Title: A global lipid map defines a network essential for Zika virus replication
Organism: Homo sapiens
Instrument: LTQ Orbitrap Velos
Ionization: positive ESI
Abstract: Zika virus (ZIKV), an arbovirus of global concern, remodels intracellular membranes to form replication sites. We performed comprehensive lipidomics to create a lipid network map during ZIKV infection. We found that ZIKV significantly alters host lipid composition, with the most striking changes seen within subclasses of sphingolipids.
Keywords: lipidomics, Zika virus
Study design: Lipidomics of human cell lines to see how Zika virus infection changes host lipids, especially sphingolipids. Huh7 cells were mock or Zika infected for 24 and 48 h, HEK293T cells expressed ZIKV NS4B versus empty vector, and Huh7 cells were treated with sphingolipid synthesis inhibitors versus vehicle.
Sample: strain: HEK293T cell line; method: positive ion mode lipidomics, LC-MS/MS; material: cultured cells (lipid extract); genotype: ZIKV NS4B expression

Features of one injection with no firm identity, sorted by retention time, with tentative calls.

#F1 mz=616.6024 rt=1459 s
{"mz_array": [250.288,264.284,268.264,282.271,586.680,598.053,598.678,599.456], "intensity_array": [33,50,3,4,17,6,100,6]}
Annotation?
The ion is C41H78NO2+. This scan alone may not settle the call. Much of the strong signal is not assigned to this ion.

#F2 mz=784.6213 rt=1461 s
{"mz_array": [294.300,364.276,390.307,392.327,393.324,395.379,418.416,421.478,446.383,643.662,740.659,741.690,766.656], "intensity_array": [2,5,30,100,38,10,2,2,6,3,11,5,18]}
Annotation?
Ion formula probably C45H87NO7P+.

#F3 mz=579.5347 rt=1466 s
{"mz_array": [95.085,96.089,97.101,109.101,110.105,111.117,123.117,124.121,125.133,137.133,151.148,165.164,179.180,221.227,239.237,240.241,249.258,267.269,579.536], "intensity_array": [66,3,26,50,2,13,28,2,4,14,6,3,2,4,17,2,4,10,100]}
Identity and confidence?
Ion formula probably C37H71O4+.
Annotated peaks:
- 95.085: C7H11+
- 97.101: C7H13+
- 109.101: C8H13+
- 111.117: C8H15+
- 123.117: C9H15+
- 125.133: C9H17+
- 137.133: C10H17+
- 151.148: C11H19+
- 165.164: C12H21+
- 221.227: C16H29+
- 239.237: C16H31O+
- 249.258: C18H33+
- 267.269: C18H35O+
- 579.536: precursor

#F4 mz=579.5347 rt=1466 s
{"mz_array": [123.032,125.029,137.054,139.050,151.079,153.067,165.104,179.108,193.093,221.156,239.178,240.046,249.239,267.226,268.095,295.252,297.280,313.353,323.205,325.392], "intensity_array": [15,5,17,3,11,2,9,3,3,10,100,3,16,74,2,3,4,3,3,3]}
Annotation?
The ion is C37H71O4+. This scan alone may not settle the call.

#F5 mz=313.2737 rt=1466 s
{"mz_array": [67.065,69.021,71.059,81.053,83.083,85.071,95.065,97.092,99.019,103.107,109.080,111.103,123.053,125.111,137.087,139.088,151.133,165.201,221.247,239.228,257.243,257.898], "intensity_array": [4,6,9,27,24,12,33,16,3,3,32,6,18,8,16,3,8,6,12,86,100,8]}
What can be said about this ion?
Ion formula probably C19H37O3+. This scan alone may not settle the call. Much of the strong signal is not assigned to this ion.

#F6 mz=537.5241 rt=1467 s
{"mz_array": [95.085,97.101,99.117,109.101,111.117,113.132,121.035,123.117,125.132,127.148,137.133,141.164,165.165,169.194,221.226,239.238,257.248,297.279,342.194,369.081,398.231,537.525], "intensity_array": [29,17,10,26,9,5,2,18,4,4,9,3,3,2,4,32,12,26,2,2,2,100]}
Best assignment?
Formula candidates: C35H69O3+ 0.86. The first would be C35H68O3 as [M+H]+. If C35H69O3+: peaks explained: 297.279 C19H37O2+, 257.248 C16H33O2+, 239.238 C16H31O+, 221.226 C16H29+, 165.165 C12H21+, 141.164 C10H21+, 137.133 C10H17+, 127.148 C9H19+, 125.132 C9H17+, 123.117 C9H15+, 113.132 C8H17+, 111.117 C8H15+, 109.101 C8H13+, 99.117 C7H15+, 97.101 C7H13+, 95.085 C7H11+.

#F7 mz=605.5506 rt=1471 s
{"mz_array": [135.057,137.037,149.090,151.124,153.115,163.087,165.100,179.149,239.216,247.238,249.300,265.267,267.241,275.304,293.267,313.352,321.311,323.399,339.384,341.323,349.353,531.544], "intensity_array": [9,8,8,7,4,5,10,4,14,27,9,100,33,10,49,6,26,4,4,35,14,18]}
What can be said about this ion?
Ion formula probably C39H73O4+.

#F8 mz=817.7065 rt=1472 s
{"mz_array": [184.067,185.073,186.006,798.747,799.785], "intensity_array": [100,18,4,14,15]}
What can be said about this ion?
Ion formula probably C55H93O4+. Much of the strong signal is not assigned to this ion.

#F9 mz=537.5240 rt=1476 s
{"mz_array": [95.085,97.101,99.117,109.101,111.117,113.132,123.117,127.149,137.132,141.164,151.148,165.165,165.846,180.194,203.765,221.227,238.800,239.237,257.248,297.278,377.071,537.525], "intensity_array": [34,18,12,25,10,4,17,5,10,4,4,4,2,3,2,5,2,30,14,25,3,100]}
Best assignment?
Formula candidates: C35H69O3+ 0.84. The first would be C35H68O3 as [M+H]+. If C35H69O3+: fragments: 297.278 C19H37O2+, 257.248 C16H33O2+, 239.237 C16H31O+, 221.227 C16H29+, 151.148 C11H19+, 141.164 C10H21+, 137.132 C10H17+, 127.149 C9H19+, 123.117 C9H15+, 113.132 C8H17+, 111.117 C8H15+, 109.101 C8H13+, 99.117 C7H15+, 97.101 C7H13+, 95.085 C7H11+.

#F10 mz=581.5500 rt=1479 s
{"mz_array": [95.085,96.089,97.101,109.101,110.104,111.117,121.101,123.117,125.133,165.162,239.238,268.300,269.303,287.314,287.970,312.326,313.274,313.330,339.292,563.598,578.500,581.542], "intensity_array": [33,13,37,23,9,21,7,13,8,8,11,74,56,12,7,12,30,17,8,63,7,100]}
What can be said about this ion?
By mass alone: 125.133 C9H17+, 123.117 C9H15+, 121.101 C9H13+, 111.117 C8H15+, 109.101 C8H13+, 97.101 C7H13+, 95.085 C7H11+.

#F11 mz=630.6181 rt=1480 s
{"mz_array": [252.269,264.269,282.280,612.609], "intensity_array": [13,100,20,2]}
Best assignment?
A weak lead: Cer 42:2;O2, C42H81NO3, [M+H-H2O]+.
Annotated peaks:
- 252.269: C17H34N+
- 264.269: C18H34N+
- 282.280: C18H36NO+

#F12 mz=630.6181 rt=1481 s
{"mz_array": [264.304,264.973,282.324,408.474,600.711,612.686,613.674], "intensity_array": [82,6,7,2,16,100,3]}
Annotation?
The ion is C42H80NO2+. This scan alone may not settle the call. Much of the strong signal is not assigned to this ion.

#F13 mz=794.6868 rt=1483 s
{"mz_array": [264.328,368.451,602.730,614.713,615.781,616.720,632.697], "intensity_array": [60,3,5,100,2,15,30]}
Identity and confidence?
The ion is C48H92NO7+. This scan alone may not settle the call. Much of the strong signal is not assigned to this ion.

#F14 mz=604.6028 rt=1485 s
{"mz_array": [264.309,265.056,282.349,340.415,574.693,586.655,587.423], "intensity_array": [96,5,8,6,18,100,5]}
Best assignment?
The ion is C40H78NO2+. This scan alone may not settle the call. Much of the strong signal is not assigned to this ion.

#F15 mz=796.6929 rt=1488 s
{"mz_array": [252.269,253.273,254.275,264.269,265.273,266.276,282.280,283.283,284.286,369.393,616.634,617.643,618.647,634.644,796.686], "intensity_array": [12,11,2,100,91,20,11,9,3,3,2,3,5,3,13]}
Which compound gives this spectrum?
Likely the lipid HexCer 42:1;O2 (C48H93NO8, [M+H-H2O]+). What was isolated is the M+2 isotope of that ion.

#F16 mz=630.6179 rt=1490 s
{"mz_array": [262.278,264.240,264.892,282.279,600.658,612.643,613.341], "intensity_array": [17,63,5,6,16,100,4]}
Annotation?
Ion formula probably C42H80NO2+. Much of the strong signal is not assigned to this ion.

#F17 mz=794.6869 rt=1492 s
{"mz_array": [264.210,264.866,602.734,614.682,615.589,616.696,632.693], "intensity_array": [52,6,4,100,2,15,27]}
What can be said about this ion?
The ion is C48H92NO7+. This scan alone may not settle the call.

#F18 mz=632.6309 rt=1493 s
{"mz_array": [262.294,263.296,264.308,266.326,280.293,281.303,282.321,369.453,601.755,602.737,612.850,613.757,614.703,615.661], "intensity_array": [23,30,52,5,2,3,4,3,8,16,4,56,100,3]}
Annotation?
Ion formula probably C42H82NO2+. This scan alone may not settle the call. Much of the strong signal is not assigned to this ion.

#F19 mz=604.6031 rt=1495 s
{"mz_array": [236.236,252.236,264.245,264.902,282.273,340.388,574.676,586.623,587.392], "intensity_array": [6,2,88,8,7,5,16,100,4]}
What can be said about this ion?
The ion is C40H78NO2+. This scan alone may not settle the call. Much of the strong signal is not assigned to this ion.

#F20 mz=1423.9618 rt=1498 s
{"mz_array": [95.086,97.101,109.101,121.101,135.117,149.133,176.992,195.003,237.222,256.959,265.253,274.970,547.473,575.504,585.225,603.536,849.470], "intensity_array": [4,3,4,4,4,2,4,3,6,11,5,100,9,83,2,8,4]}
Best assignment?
A weak lead: CL 68:4, C77H142O17P2, [M+Na]+.
Annotated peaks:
- 95.086: C7H11+
- 121.101: C9H13+
- 237.222: C16H29O+
- 256.959: C3H8NaO8P2+
- 265.253: C18H33O+
- 274.970: C3H10NaO9P2+

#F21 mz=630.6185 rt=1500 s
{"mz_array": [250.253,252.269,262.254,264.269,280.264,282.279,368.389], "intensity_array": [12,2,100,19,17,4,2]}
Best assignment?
A weak lead: Cer 42:2;O2, C42H81NO3, [M+H-H2O]+.
Annotated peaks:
- 250.253: C17H32N+
- 262.254: C18H32N+
- 264.269: C18H34N+
- 280.264: C18H34NO+

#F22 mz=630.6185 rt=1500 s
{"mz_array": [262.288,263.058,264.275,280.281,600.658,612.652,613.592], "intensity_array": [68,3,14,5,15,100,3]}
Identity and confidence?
The ion is C42H80NO2+. This scan alone may not settle the call. Much of the strong signal is not assigned to this ion.
